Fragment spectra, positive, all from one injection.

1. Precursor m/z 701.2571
* 145.111 (32)
* 177.054 (999) C10H9O3+
* 177.121 (34)
* 178.054 (115)
* 178.095 (30)
* 195.064 (87) C10H11O4+
* 207.105 (35)
* 295.137 (34)
* 321.092 (40)
* 327.184 (35)
* 339.105 (197)
* 339.229 (39)
* 340.120 (42)
Annotation: Tentative composition C32H45O17+. Retention time: 8.1 min.

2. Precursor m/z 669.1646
* 120.107 (71)
* 159.117 (100) C12H15+
* 177.054 (202) C10H9O3+
* 178.063 (64)
* 185.131 (80) C14H17+
* 221.167 (56)
* 241.117 (65)
* 253.198 (261) C19H25+
* 254.188 (109)
* 291.298 (58)
* 299.194 (169)
* 317.219 (84)
* 331.084 (999)
* 332.083 (226)
* 332.137 (111)
* 490.292 (71)
* 493.119 (55) C19H25O15+
Annotation: Ion C29H33O18+, likely [M+H]+ of C29H32O18; structure open. Class: Flavonoids. A better scan would help confirm this. Retention time: 8.5 min.

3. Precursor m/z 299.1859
* 97.100 (166) C7H13+
* 105.067 (365)
* 142.077 (160)
* 143.084 (291) C11H11+
* 145.099 (243)
* 155.087 (151) C12H11+
* 157.100 (999) C12H13+
* 158.103 (175)
* 159.117 (279) C12H15+
* 169.100 (216) C13H13+
* 171.116 (236) C13H15+
* 183.116 (898) C14H15+
* 184.122 (139)
* 185.134 (178) C14H17+
* 197.129 (144)
* 199.147 (236) C15H19+
* 211.151 (183)
* 225.163 (183)
Annotation: Tentative composition C16H27O5+. Retention time: 10.7 min.

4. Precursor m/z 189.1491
* 67.054 (288) C5H7+
* 77.039 (107) C6H5+
* 79.053 (247) C6H7+
* 81.069 (755) C6H9+
* 91.054 (999) C7H7+ (loss of C3H14O3)
* 92.055 (87)
* 93.070 (380) C7H9+ (loss of C3H12O3)
* 95.085 (549) C7H11+ (loss of C3H10O3)
* 96.087 (109)
* 105.070 (641) C8H9+ (loss of C2H12O3)
* 106.074 (111)
* 107.086 (338) C8H11+ (loss of C2H10O3)
* 109.099 (169) C8H13+ (loss of C2H8O3)
* 119.085 (257) C9H11+ (loss of CH10O3)
* 133.098 (572)
* 145.103 (135)
* 146.098 (121)
* 147.120 (228)
Annotation: Ion C10H21O3+, likely [M+H]+ of C10H20O3; structure open. Retention time: 12.7 min.

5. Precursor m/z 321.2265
* 81.068 (498)
* 95.086 (475) C7H11+
* 105.070 (475) C8H9+
* 109.102 (394) C8H13+
* 117.068 (475) C9H9+
* 119.086 (381) C9H11+
* 131.085 (713) C10H11+
* 145.102 (713)
* 157.100 (371) C12H13+
* 159.116 (417) C12H15+
* 171.116 (391) C13H15+
* 185.131 (386)
* 187.149 (371) C14H19+
* 201.125 (999)
* 211.146 (425)
* 215.144 (467)
* 267.213 (392)
* 285.219 (529)
Annotation: Tentative composition C16H33O6+. The call may need more than this one scan. Retention time: 13.2 min.

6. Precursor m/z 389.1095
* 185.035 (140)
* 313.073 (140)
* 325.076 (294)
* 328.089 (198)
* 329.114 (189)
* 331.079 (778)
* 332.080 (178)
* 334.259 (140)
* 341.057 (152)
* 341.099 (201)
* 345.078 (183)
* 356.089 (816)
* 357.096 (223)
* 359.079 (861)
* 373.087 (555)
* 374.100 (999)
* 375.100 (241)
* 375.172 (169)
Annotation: Likely iron adduct ion: FeC15H27NO7+. Retention time: 13.3 min.

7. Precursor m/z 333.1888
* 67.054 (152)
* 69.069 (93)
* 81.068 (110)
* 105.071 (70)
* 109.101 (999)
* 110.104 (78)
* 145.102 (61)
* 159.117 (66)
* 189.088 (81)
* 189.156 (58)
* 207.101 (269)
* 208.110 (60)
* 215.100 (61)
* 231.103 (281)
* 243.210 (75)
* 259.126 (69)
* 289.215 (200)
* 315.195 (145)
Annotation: Likely calcium adduct ion: CaC15H33O5+. Retention time: 15.2 min.

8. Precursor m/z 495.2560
* 137.058 (111) C8H9O2+
* 145.098 (186)
* 159.117 (327) C12H15+
* 173.132 (79) C13H17+
* 177.054 (851) C10H9O3+
* 178.058 (105)
* 185.129 (140)
* 187.147 (80) C14H19+
* 195.067 (79) C10H11O4+
* 199.147 (217) C15H19+
* 207.065 (110) C11H11O4+
* 213.167 (82)
* 227.142 (82) C16H19O+
* 227.178 (96) C17H23+
* 283.207 (127) C20H27O+
* 301.214 (999) C20H29O2+
* 302.219 (223)
* 449.266 (97)
Annotation: Tentative composition C26H39O9+. Retention time: 15.3 min.

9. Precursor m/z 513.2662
* 131.083 (50)
* 145.101 (137)
* 159.114 (290)
* 173.130 (58) C13H17+
* 177.053 (378) C10H9O3+
* 183.114 (48)
* 195.067 (94) C10H11O4+
* 199.147 (79) C15H19+
* 209.132 (47) C16H17+
* 213.161 (50)
* 227.145 (69) C16H19O+
* 227.186 (47)
* 245.154 (71) C16H21O2+
* 255.210 (48) C19H27+
* 265.196 (79) C20H25+
* 283.207 (129) C20H27O+
* 301.214 (999) C20H29O2+
* 302.218 (196)
Annotation: Tentative composition C26H41O10+. Retention time: 15.3 min.

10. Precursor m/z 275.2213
* 81.069 (759) C6H9+
* 85.064 (378) C5H9O+
* 91.053 (232) C7H7+
* 93.069 (280) C7H9+
* 95.084 (702) C7H11+
* 105.069 (654) C8H9+
* 107.085 (556) C8H11+
* 109.100 (456) C8H13+
* 119.084 (553) C9H11+
* 121.102 (251) C9H13+
* 131.082 (299)
* 145.102 (498)
* 147.118 (331) C11H15+
* 149.132 (295) C11H17+
* 159.117 (999) C12H15+
* 161.132 (388) C12H17+
* 187.148 (454) C14H19+ (loss of CH12O4)
* 201.160 (251)
Annotation: Tentative composition C15H31O4+. Another ion of the same compound would help confirm this. Retention time: 15.5 min.

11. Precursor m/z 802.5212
* 159.117 (73) C12H15+
* 255.222 (41)
* 265.193 (39)
* 283.202 (203)
* 284.216 (58)
* 301.214 (999) C20H29O2+
* 302.215 (202)
* 319.219 (86)
* 319.287 (32)
* 393.263 (540) C23H37O5+
* 394.263 (128)
* 405.291 (41)
* 410.284 (140)
* 411.290 (34)
* 749.450 (40)
Annotation: Tentative composition C42H77NO11P+. Retention time: 15.6 min.

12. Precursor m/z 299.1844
* 81.070 (324) C6H9+
* 95.085 (262) C7H11+
* 105.069 (224) C8H9+
* 119.086 (394) C9H11+
* 131.085 (470) C10H11+
* 143.086 (532) C11H11+
* 145.098 (574)
* 157.099 (451)
* 159.114 (651)
* 169.097 (320)
* 171.116 (399) C13H15+
* 183.114 (214)
* 185.129 (462)
* 187.147 (569) C14H19+
* 197.132 (292) C15H17+
* 199.149 (693) C15H19+
* 200.156 (999)
* 253.191 (613)
Annotation: Tentative composition C16H27O5+. Retention time: 17.1 min.

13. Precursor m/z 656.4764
* 159.115 (92)
* 175.143 (74)
* 255.213 (70) C19H27+
* 267.216 (98)
* 281.185 (113)
* 282.187 (96) C19H24NO+
* 283.202 (262) C20H27O+
* 284.206 (158)
* 285.219 (100) C20H29O+
* 299.196 (73)
* 301.215 (999) C20H29O2+
* 302.211 (160) C19H28NO2+
* 303.232 (395) C20H31O2+
* 304.230 (126) C19H30NO2+
* 319.219 (97)
* 321.242 (465) C20H33O3+
* 321.316 (105) C22H41O+
* 337.245 (88)
Annotation: Tentative composition C36H66NO9+. Retention time: 20.8 min.

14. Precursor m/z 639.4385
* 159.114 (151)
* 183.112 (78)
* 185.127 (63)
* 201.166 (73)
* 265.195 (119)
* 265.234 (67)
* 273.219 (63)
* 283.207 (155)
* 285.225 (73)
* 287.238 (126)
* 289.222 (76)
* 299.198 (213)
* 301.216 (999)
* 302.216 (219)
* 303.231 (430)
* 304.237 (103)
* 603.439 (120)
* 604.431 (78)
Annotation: Tentative composition C36H61O9+. The selected precursor is its M+2 isotope peak. Retention time: 22.0 min.

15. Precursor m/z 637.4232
* 119.083 (59)
* 145.101 (101)
* 149.132 (65) C11H17+
* 159.117 (153) C12H15+
* 161.132 (77) C12H17+
* 185.133 (47) C14H17+
* 255.209 (127) C19H27+
* 256.221 (44)
* 257.226 (65) C19H29+
* 265.199 (64) C13H29O5+
* 273.225 (58)
* 281.189 (59) C20H25O+
* 283.203 (207) C20H27O+
* 285.225 (62)
* 299.201 (115) C20H27O2+
* 301.215 (999) C20H29O2+
* 302.216 (178)
* 303.233 (227) C20H31O2+
Annotation: Tentative composition C36H61O9+. A better scan would help confirm this. Retention time: 22.1 min.

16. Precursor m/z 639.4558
* 109.098 (92)
* 119.084 (227) C9H11+
* 145.101 (264)
* 159.114 (303)
* 161.129 (101)
* 183.112 (90)
* 233.200 (78)
* 255.212 (89) C19H27+
* 265.190 (102)
* 267.206 (80)
* 283.201 (325)
* 285.222 (169) C20H29O+
* 299.197 (79) C20H27O2+
* 301.213 (999) C20H29O2+
* 302.222 (269)
* 303.227 (781)
* 304.232 (185)
* 321.241 (413) C20H33O3+
Annotation: Tentative composition C40H63O6+. A better scan would help confirm this. Retention time: 22.7 min.

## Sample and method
Sample origin: Eremophila flabellata
Instrument: micrOTOF-Q II
Material: leaf extract
Setting: eremean
Phylogenetic clade: h12
Data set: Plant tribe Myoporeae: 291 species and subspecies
